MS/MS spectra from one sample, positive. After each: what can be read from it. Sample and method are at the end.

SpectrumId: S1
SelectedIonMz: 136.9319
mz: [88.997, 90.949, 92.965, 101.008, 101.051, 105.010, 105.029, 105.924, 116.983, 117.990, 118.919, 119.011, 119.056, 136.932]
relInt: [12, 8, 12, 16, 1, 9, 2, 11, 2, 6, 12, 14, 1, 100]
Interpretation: Reads as inorganic or metal-containing ion. This scan alone may not settle the call. Estimated probability 0.77. tR 437 s.

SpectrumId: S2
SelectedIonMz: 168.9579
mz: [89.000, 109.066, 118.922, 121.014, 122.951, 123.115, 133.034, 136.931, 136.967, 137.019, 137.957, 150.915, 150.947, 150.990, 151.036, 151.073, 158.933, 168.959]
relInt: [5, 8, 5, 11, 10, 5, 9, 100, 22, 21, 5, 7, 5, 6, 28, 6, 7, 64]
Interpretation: Reads as inorganic or metal-containing ion. This scan alone may not settle the call. Estimated probability 0.78. tR 439 s.

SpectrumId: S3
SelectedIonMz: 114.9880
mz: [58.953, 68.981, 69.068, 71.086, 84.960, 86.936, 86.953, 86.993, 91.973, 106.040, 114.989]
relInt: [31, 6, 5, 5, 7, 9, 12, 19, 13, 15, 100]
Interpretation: Reads as inorganic or metal-containing ion. Estimated probability 0.80. tR 440 s.

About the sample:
Organism or sample type: Mus musculus
Mass spectrometer: 6545 Q-TOF LC/MS
Extract: chloroform-methanol-water (1:3:1)
Latitude and longitude as deposited: 40.00 N, 83.02 W
Material: bronchoalveolar lavage fluid
Health: ARDS
Treatment: ARDS, LPS
Project: Untargeted metabolomics of mice BALF (treatment of ARDS with EVs) (POS mode 1E4 1E3)
Accession: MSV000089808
